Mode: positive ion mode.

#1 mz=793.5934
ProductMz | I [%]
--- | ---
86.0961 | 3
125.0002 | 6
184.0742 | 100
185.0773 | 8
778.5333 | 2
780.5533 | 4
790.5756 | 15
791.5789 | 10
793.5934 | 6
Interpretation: Probably PC O-38:6, C46H82NO7P, as [M+H]+. What was isolated is the M+1 isotope of that ion. Estimated probability 0.81. RT 640 s.

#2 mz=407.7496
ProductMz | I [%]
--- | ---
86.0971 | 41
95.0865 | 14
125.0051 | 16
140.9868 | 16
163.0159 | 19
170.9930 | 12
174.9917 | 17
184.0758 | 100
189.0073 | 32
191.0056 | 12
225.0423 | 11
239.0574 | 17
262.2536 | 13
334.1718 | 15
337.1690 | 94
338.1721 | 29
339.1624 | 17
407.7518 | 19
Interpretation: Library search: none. No confident formula. By mass alone: 95.0865 C7H11+, 86.0971 C5H12N+. RT 650 s.

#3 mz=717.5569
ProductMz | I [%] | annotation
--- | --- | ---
86.0961 | 2 | 
125.0012 | 7 | C2H6O4P+
184.0746 | 100 | C5H15NO4P+
185.0778 | 8 | 
573.4826 | 3 | 
717.5615 | 20 | precursor
Interpretation: Ion formula probably C39H78N2O7P+. RT 655 s.

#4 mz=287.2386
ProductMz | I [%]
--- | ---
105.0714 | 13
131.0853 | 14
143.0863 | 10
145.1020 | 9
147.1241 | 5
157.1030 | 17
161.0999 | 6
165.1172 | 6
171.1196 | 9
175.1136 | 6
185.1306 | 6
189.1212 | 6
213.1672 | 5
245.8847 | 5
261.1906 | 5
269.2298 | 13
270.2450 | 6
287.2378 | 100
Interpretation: The ion is C20H31O+. May be an in-source fragment. RT 657 s.

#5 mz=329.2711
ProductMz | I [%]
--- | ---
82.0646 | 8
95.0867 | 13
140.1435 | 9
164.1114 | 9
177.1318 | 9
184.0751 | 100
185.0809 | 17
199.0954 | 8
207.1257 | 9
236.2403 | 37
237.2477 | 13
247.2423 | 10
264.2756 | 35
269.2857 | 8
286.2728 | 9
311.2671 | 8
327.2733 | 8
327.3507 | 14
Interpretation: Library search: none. No confident formula. By mass alone: 140.1435 C9H18N+, 95.0867 C7H11+. RT 666 s.

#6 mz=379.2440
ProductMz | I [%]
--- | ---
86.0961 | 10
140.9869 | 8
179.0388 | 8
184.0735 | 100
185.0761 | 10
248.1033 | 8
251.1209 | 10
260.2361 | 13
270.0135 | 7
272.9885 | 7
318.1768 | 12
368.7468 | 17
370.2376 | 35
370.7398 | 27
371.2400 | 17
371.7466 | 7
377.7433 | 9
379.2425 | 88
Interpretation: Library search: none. No confident formula. By mass alone: 86.0961 C5H12N+. RT 679 s.

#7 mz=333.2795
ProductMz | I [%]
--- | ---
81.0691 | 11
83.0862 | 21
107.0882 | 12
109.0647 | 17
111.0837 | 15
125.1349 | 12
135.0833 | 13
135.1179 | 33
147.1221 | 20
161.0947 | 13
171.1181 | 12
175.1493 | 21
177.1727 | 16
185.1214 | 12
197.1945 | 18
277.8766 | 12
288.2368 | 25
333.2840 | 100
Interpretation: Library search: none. No confident formula. By mass alone: 135.1179 C10H15+, 83.0862 C6H11+. RT 682 s.

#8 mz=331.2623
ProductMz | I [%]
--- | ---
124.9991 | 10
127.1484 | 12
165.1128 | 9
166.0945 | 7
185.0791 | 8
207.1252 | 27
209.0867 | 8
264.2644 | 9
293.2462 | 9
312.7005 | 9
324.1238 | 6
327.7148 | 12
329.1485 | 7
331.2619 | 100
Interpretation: The ion is C20H36NaO2+. Another ion of the same compound would help confirm this. RT 693 s.

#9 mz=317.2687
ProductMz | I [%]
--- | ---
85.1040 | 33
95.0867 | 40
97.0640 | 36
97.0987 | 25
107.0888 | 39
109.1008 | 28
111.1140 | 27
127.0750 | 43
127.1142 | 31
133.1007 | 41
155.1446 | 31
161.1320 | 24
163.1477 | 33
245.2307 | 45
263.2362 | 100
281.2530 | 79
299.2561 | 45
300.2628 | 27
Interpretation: Ion formula probably C18H37O4+. Much of the strong signal is not assigned to this ion. RT 703 s.

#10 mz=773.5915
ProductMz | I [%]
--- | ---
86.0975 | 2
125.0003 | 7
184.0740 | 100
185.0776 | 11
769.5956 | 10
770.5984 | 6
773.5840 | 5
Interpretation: Ion formula probably C43H83NO8P+. RT 755 s.

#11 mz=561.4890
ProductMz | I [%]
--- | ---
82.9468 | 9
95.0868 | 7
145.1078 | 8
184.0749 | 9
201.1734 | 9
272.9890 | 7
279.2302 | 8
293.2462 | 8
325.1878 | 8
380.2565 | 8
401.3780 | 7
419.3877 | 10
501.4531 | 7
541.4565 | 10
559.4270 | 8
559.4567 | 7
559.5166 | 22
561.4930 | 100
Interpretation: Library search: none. No confident formula. By mass alone: 95.0868 C7H11+. RT 762 s.

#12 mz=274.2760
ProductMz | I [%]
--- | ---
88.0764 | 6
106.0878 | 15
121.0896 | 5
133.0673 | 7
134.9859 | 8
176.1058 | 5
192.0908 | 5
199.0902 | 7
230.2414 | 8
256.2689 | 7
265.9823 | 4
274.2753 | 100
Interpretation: Ion formula probably C16H36NO2+. A better scan would help confirm this. RT 763 s.

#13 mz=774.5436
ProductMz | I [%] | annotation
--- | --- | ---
86.0965 | 2 | 
125.0003 | 9 | C2H6O4P+
184.0743 | 100 | C5H15NO4P+
185.0787 | 5 | 
385.2759 | 16 | C25H37O3+
386.2833 | 3 | 
390.2797 | 7 | 
633.5292 | 3 | 
770.6045 | 3 | 
772.5864 | 17 | 
774.5460 | 7 | precursor
Interpretation: Ion formula probably C45H77NO7P+. Likely class: Glycerophospholipids. Estimated probability 0.80. RT 786 s.

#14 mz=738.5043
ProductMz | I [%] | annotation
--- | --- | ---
86.0953 | 3 | 
120.9681 | 3 | 
125.0013 | 7 | 
164.0094 | 8 | C2H8NNaO4P+
184.0747 | 100 | 
185.0751 | 4 | 
575.5033 | 4 | 
576.4989 | 3 | 
597.4924 | 3 | 
598.4920 | 5 | 
601.5229 | 8 | 
735.5827 | 4 | 
738.5127 | 10 | precursor
Interpretation: Ion formula probably C39H74NNaO8P+. Estimated probability 0.77. RT 800 s.

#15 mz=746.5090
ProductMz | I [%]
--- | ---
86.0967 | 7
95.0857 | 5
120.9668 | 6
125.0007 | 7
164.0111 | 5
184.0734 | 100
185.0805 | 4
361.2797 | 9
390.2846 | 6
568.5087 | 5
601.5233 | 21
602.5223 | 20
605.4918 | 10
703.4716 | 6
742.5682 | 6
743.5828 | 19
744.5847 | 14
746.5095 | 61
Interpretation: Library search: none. No confident formula. Precursor loses C2H8NO4P to 605.4918. By mass alone: 86.0967 C5H12N+. RT 814 s.

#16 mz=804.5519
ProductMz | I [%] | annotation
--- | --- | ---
95.0822 | 3 | 
124.9989 | 13 | 
146.9837 | 26 | 
166.0652 | 2 | 
184.0751 | 100 | C5H15NO4P+
185.0791 | 8 | 
599.5023 | 5 | 
600.5075 | 3 | 
604.5427 | 2 | 
621.4850 | 9 | 
622.4822 | 3 | 
623.5060 | 2 | 
625.5158 | 6 | 
745.4772 | 4 | 
801.5893 | 3 | 
801.6804 | 2 | 
802.5682 | 2 | 
804.5520 | 27 | precursor
Interpretation: C46H79NO8P+; most likely C46H78NO8P as [M+H]+. No structure assigned. A better scan would help confirm this. Estimated probability 0.87. RT 822 s.

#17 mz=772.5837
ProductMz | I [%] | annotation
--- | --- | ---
125.0014 | 7 | 
184.0744 | 100 | C5H15NO4P+
185.0764 | 5 | 
186.0801 | 4 | 
631.5092 | 2 | 
729.4883 | 3 | 
768.5861 | 5 | 
769.5958 | 7 | 
770.6108 | 4 | 
772.5875 | 12 | precursor
Interpretation: Ion formula probably C43H83NO8P+. Likely class: Glycerophospholipids. A better scan would help confirm this. Estimated probability 0.87. RT 823 s.

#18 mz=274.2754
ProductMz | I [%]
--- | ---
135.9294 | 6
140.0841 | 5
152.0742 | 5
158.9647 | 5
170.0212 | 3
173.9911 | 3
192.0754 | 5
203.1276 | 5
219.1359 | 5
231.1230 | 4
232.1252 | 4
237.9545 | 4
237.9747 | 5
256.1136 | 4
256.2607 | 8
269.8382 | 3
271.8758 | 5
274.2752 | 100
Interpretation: Ion formula probably C16H36NO2+. A better scan would help confirm this. RT 829 s.

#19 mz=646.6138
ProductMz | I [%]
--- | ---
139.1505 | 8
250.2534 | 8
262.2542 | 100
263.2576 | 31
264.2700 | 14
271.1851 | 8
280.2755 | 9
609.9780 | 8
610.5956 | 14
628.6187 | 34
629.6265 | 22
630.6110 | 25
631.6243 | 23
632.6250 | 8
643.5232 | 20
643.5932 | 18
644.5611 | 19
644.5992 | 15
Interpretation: C42H80NO3+; most likely C42H79NO3 as [M+H]+. No structure assigned. Much of the strong signal is not assigned to this ion. RT 830 s.

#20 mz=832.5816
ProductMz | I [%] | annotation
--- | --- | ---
86.0977 | 12 | C5H12N+
124.9987 | 4 | 
133.1056 | 3 | 
146.9820 | 20 | 
184.0739 | 100 | C5H15NO4P+
185.0694 | 3 | 
341.3000 | 4 | 
648.5654 | 4 | 
649.5192 | 15 | 
650.5183 | 5 | 
650.5868 | 7 | 
651.5236 | 6 | 
773.5063 | 6 | 
774.5712 | 5 | 
775.5178 | 5 | 
829.5582 | 5 | 
829.6126 | 3 | 
832.5879 | 39 | precursor
Interpretation: Probably PC 40:7, C48H82NO8P, as [M+H]+. A better scan would help confirm this. Estimated probability 0.86. RT 832 s.

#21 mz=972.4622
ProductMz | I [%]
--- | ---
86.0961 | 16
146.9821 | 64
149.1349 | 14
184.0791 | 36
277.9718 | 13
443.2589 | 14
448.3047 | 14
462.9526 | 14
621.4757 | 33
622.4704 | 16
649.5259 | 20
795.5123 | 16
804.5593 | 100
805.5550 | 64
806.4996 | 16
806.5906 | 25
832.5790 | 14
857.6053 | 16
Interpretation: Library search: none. No confident formula. By mass alone: 86.0961 C5H12N+. Possible markers: 86.0961 (leucine or isoleucine immonium). RT 832 s.

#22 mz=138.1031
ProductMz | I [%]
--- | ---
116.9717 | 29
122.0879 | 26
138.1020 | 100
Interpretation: Ion formula probably C7H12N3+. A better scan would help confirm this. RT 833 s.

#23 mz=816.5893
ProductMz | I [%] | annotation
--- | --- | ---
86.0974 | 5 | C5H12N+
125.0002 | 7 | C2H6O4P+
146.9807 | 4 | 
184.0744 | 100 | C5H15NO4P+
185.0769 | 13 | 
186.0783 | 5 | 
264.2695 | 14 | C18H34N+
265.2758 | 5 | 
632.6168 | 2 | 
794.7018 | 3 | 
795.6951 | 6 | 
812.6115 | 15 | 
813.6199 | 10 | 
813.6740 | 5 | 
814.6130 | 3 | 
814.6969 | 3 | 
816.5832 | 5 | 
Interpretation: Tentatively the lipid PC O-40:8 (C48H82NO7P, [M+H]+). Estimated probability 0.58. RT 848 s.

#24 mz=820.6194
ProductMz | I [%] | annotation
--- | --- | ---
125.0022 | 14 | 
146.9814 | 19 | 
184.0739 | 100 | C5H15NO4P+
185.0805 | 6 | C9H13O4+
186.0781 | 5 | 
305.9781 | 4 | 
559.5143 | 5 | 
633.5314 | 5 | 
634.5316 | 4 | 
635.5339 | 4 | 
751.5688 | 7 | C44H80O7P+
752.5888 | 4 | 
804.5549 | 5 | 
816.5703 | 10 | 
817.5905 | 17 | 
818.5388 | 4 | 
818.6012 | 16 | 
820.6210 | 13 | precursor
Interpretation: Probably PC O-40:6, C48H86NO7P, as [M+H]+. Estimated probability 0.75. RT 855 s.

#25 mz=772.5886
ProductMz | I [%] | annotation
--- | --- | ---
86.0966 | 3 | 
120.9679 | 3 | 
125.0014 | 9 | C2H6O4P+
164.0083 | 3 | 
167.9808 | 4 | 
184.0742 | 100 | C5H15NO4P+
185.0777 | 9 | 
711.5651 | 2 | 
729.4752 | 3 | 
768.5935 | 12 | 
769.5921 | 14 | 
769.6691 | 3 | 
770.5988 | 6 | 
772.5858 | 10 | precursor
Interpretation: The ion is C43H83NO8P+. Likely class: Glycerophospholipids. A better scan would help confirm this. Estimated probability 0.97. RT 858 s.

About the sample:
Source: Homo sapiens
MS platform: maXis 4G
Preparation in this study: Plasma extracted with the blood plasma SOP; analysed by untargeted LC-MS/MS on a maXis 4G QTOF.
Material: blood plasma
Clinical group: healthy
Study: Nobel twin study blood plasma
Repository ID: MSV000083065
